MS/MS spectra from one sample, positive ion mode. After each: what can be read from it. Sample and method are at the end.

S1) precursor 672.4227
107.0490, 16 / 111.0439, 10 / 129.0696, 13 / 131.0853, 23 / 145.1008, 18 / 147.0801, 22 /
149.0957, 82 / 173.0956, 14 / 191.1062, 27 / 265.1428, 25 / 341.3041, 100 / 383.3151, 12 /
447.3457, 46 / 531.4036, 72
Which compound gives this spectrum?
Formula candidates: C42H58NO6+, score 0.29. Losses from the precursor: C2H8NO4P to 531.4036. Small ions: 149.0957 C10H13O+, 145.1008 C11H13+, 131.0853 C10H11+, 129.0696 C10H9+, 111.0439 C6H7O2+, 107.0490 C7H7O+. tR 1655 s.

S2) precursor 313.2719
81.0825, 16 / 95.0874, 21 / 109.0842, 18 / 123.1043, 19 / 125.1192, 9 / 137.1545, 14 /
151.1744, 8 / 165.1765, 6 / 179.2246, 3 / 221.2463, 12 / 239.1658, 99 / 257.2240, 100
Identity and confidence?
Best ion formula, uncertain: C19H37O3+. A better scan would help confirm this. tR 1488 s.

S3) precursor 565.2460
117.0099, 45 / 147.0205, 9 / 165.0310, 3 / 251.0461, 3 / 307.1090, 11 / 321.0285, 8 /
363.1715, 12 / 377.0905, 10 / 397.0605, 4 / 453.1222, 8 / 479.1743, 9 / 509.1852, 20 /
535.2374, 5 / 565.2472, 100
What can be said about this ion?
Formula candidates: C29H43O7P2+, score 0.18. Losses from the precursor: CH2O to 535.2374, C4H8 to 509.1852. tR 2303 s.

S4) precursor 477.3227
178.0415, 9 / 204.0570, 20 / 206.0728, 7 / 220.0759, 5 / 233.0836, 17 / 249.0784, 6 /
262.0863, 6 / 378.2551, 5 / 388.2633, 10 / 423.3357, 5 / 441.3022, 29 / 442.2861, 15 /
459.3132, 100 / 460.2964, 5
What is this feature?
Formula candidates: C28H46ClN2O2+, score 0.63. The first would be C28H45ClN2O2 as [M+H]+. Assuming C28H46ClN2O2+: main product ions: 460.2964 C28H43ClNO2+, 459.3132 C28H44ClN2O+, 442.2861 C28H41ClNO+, 441.3022 C28H42ClN2+, 423.3357 C28H43N2O+, 378.2551 C23H37ClNO+, 249.0784 C13H14ClN2O+, 233.0836 C13H14ClN2+, 206.0728 C12H13ClN+, 204.0570 C12H11ClN+, 178.0415 C10H9ClN+. Losses from the precursor: H2O to 459.3132, H2O + NH3 to 442.2861, 2 H2O to 441.3022. tR 1631 s.

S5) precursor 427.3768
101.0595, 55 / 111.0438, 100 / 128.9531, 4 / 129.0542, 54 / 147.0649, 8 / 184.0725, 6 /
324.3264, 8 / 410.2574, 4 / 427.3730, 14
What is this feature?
C26H51O4+; most likely C26H50O4 as [M+H]+. No structure assigned. Likely class: Fatty Acyls. Confidence 0.98. tR 1756 s.
Structure candidates for C26H50O4 [M+H]+, most likely first: bis(8-methylnonyl) hexanedioate, CC(C)CCCCCCCOC(=O)CCCCC(=O)OCCCCCCCC(C)C, p=0.21 | didecyl hexanedioate, CCCCCCCCCCOC(=O)CCCCC(=O)OCCCCCCCCCC, p=0.08 | bis(5-methyl-2-propan-2-ylhexyl) hexanedioate, CC(C)CCC(COC(=O)CCCCC(=O)OCC(CCC(C)C)C(C)C)C(C)C, p=0.03 | none of these, p=0.68
Peaks: 101.0595 = C5H9O2+ | 111.0438 = C6H7O2+ | 129.0542 = C6H9O3+ | 147.0649 = C6H11O4+ | 427.3730 = C26H51O4+ (precursor)

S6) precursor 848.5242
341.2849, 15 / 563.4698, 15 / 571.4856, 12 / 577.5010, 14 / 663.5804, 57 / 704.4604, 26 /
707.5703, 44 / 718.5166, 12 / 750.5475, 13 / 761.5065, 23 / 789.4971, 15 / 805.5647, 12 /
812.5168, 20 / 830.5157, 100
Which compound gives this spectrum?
Losses from the precursor: H2O to 830.5157, H3PO4 to 750.5475. tR 1641 s.

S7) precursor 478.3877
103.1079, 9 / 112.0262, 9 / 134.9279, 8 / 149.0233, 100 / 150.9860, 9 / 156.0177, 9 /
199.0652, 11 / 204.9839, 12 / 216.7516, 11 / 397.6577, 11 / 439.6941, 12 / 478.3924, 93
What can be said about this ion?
Best ion formula, uncertain: C29H52NO4+. Confidence 0.71. tR 2393 s.
Peaks: 149.0233 = C8H5O3+ | 478.3924 = C29H52NO4+ (precursor)

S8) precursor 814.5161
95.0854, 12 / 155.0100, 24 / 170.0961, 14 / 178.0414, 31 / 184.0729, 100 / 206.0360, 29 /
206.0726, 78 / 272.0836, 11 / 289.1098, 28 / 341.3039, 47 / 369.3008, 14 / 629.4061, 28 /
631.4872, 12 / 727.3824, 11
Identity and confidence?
Small ions: 170.0961 C12H12N+, 95.0854 C7H11+. tR 1624 s.

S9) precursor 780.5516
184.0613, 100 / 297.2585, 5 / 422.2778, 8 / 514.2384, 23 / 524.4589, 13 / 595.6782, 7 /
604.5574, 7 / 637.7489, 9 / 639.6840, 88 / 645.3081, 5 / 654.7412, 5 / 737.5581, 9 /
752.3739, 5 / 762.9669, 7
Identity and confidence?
Best ion formula, uncertain: C44H79NO8P+. tR 2160 s.

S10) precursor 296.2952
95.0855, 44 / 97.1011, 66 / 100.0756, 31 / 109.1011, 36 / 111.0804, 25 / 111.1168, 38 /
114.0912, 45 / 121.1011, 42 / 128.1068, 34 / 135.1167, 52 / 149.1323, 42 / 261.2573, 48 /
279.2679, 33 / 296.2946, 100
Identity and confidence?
C19H38NO+; most likely C19H37NO as [M+H]+. No structure assigned. Likely class: Fatty Acyls. Confidence 0.88. tR 1599 s.
Peaks: 95.0855 = C7H11+ | 97.1011 = C7H13+ | 100.0756 = C5H10NO+ | 109.1011 = C8H13+ | 111.0804 = C7H11O+ | 111.1168 = C8H15+ | 114.0912 = C6H12NO+ | 121.1011 = C9H13+ | 128.1068 = C7H14NO+ | 135.1167 = C10H15+ | 149.1323 = C11H17+ | 261.2573 = C19H33+ (H2O + NH3 lost) | 279.2679 = C19H35O+ (NH3 lost) | 296.2946 = C19H38NO+ (precursor)

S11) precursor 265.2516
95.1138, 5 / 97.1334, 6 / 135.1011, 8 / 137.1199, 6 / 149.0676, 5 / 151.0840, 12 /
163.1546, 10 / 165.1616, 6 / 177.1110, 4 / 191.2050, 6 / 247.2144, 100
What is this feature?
The ion is C18H33O+. A better scan would help confirm this. Much of the strong signal is not assigned to this ion. tR 2178 s.

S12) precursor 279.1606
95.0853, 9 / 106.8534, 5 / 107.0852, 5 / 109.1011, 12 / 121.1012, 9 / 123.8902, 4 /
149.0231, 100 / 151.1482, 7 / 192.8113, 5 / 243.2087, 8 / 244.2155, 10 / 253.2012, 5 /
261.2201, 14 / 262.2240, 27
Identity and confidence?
Formula candidates: C13H27O4S+, score 0.14. Small ions: 151.1482 C11H19+, 121.1012 C9H13+, 109.1011 C8H13+, 107.0852 C8H11+, 95.0853 C7H11+. tR 1910 s.

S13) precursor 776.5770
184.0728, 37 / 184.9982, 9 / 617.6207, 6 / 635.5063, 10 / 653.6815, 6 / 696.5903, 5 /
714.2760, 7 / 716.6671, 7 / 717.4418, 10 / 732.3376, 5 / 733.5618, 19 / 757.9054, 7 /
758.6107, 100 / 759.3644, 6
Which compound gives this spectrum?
Best ion formula, uncertain: C42H83NO9P+. tR 2256 s.

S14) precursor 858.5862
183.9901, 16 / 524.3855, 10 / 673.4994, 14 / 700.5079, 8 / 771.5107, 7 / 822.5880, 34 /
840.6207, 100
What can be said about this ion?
Best ion formula, uncertain: C46H85NO11P+. A better scan would help confirm this. Much of the strong signal is not assigned to this ion. tR 1802 s.

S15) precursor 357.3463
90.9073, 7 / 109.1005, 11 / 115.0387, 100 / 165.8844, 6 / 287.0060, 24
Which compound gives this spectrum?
Small ions: 115.0387 C5H7O3+, 109.1005 C8H13+. tR 1446 s.

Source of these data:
Sample origin: Mus musculus
Mass spectrometer: LTQ Orbitrap Velos
Strain: C57BL/6J
Treatment: wild-type West Nile virus
Time: 1 days
Method: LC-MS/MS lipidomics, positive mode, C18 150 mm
Material: brain cortex
Extract: MPLEx chloroform/methanol, lipid phase
Study: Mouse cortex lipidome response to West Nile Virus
